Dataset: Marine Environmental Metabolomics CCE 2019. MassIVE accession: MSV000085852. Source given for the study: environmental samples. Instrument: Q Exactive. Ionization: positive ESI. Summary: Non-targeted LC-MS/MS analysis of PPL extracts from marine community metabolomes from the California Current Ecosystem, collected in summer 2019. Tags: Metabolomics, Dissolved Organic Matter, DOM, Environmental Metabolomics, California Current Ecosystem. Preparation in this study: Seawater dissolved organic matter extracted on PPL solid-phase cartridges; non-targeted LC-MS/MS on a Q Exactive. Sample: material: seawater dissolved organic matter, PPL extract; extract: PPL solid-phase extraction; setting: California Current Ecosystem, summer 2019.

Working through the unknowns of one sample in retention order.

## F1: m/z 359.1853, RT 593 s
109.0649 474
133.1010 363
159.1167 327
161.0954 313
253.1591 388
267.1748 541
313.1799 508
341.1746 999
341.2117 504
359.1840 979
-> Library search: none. Formula: undetermined. Neutral losses: CH2O2 to 313.1799. By mass alone: 109.0649 C7H9O+.

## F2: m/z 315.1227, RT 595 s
105.0339 212 C7H5O+
145.1012 50 C11H13+
149.0598 999 C9H9O2+
157.1011 61 C12H13+
171.1173 48 C13H15+
209.1328 50 C16H17+
255.1384 62
269.1903 89
297.1487 49
297.1850 107
-> Likely Diethylene glycol dibenzoate, O=C(OCCOCCOC(=O)c1ccccc1)c1ccccc1 or a close isomer (C18H18O5, [M+H]+).
Structure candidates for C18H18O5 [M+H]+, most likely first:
- Diethylene glycol dibenzoate, O=C(OCCOCCOC(=O)c1ccccc1)c1ccccc1: 30%
- other: 70%

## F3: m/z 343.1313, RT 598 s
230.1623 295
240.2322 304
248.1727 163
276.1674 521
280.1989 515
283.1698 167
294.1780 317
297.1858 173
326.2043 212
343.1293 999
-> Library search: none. Formula: undetermined.

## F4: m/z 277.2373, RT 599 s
85.1017 233 C6H13+
89.0602 999
107.0706 42 C4H11O3+
133.0860 191
151.0965 242 C6H15O4+
-> Likely 2-[2-(2-nonoxyethoxy)ethoxy]ethanol, CCCCCCCCCOCCOCCOCCO (C15H32O4, [M+H]+). Class: Organooxygen compounds.
Structure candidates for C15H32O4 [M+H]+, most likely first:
- 2-[2-(2-nonoxyethoxy)ethoxy]ethanol, CCCCCCCCCOCCOCCOCCO: 74%
- 2-[2-[2-(2-methyloctoxy)ethoxy]ethoxy]ethanol, CCCCCCC(C)COCCOCCOCCO: 3%
- other: 23%

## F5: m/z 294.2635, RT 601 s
85.1018 188 C6H13+
89.0603 999
107.0707 54 C4H11O3+
133.0861 290
151.0966 800 C6H15O4+
209.1172 40
210.1207 96
237.1122 44
238.1155 138
277.2374 248 C15H33O4+ (NH3 lost)
-> Tentatively 2-[2-(2-nonoxyethoxy)ethoxy]ethanol, CCCCCCCCCOCCOCCOCCO (C15H32O4, [M+NH4]+). Class: Organooxygen compounds.
Structure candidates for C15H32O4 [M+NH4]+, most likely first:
- 2-[2-(2-nonoxyethoxy)ethoxy]ethanol, CCCCCCCCCOCCOCCOCCO: 57%
- 2-[2-[2-(7-methyloctoxy)ethoxy]ethoxy]ethanol, CC(C)CCCCCCOCCOCCOCCO: 3%
- other: 40%

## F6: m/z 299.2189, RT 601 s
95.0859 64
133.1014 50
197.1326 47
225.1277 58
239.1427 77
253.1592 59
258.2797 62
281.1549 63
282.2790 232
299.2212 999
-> The ion is C15H32NaO4+. This ion alone may not settle the call.

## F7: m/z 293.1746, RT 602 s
111.0442 93 C6H7O2+
125.0597 33
153.0545 148 C8H9O3+
163.0388 51 C9H7O3+
181.0493 379 C9H9O4+
191.1064 87 C12H15O2+
195.1014 55 C11H15O3+ (C6H10O lost)
209.1170 498 C12H17O3+ (C5H8O lost)
219.1013 90 C13H15O3+ (C4H10O lost)
237.1118 999
-> C17H25O4+; most likely C17H24O4 as [M+H]+. No structure assigned.

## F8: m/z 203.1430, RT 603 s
105.0704 45 C8H9+ (C6H10O lost)
119.0858 57 C9H11+ (C5H8O lost)
133.1014 75 C10H13+ (C4H6O lost)
157.1013 134 C12H13+ (C2H6O lost)
159.1169 57 C12H15+ (C2H4O lost)
161.0964 79 C11H13O+ (C3H6 lost)
161.1323 73 C12H17+ (C2H2O lost)
170.1090 403 C13H14+•
185.1326 737 C14H17+ (H2O lost)
203.1432 999 precursor
-> C14H19O+; most likely C14H18O as [M+H]+. No structure assigned.

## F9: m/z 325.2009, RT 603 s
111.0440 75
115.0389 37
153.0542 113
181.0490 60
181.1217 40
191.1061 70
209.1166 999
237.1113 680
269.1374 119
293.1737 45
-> The ion is C18H29O5+. A better scan would help confirm this.

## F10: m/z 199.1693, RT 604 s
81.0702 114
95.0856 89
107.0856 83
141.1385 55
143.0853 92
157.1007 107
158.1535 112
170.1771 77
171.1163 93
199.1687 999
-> C12H23O2+; most likely C12H22O2 as [M+H]+. No structure assigned.

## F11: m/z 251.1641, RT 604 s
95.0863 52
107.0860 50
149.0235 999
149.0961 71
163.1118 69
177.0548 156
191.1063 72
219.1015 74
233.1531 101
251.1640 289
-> C15H23O3+; most likely C15H22O3 as [M+H]+. No structure assigned. Much of the strong signal is not assigned to this ion.

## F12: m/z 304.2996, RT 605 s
91.0548 455 C7H7+
212.2373 259 C14H30N+ (C7H8 lost)
304.2999 999 precursor
-> [M]+ of C21H38N: Benzododecinium, CCCCCCCCCCCC[N+](C)(C)Cc1ccccc1, or an isomer much like it.
Structure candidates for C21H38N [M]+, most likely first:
- Benzododecinium, CCCCCCCCCCCC[N+](C)(C)Cc1ccccc1: 97%
- other: 3%

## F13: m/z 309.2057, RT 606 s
119.0857 221 C9H11+
133.1012 306 C10H13+
161.0963 246 C11H13O+
165.0546 230 C9H9O3+
175.1119 277 C12H15O+
193.1223 303 C12H17O2+
221.1169 999
235.1319 330
253.1432 811
291.1962 751 C18H27O3+ (H2O lost)
-> The ion is C18H29O4+.

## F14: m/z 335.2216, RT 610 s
81.0705 237 C6H9+
89.0603 476
95.0862 285 C7H11+
107.0860 418 C8H11+
121.1013 235 C9H13+
123.0807 245 C8H11O+
133.1011 295 C10H13+
182.9440 999
299.2014 240 C20H27O2+ (2 H2O lost)
317.2117 404 C20H29O3+ (H2O lost)
-> C20H31O4+; most likely C20H30O4 as [M+H]+. No structure assigned.

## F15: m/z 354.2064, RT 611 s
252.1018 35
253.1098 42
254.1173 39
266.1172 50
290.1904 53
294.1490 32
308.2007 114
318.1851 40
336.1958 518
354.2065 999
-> The ion is C22H28NO3+.
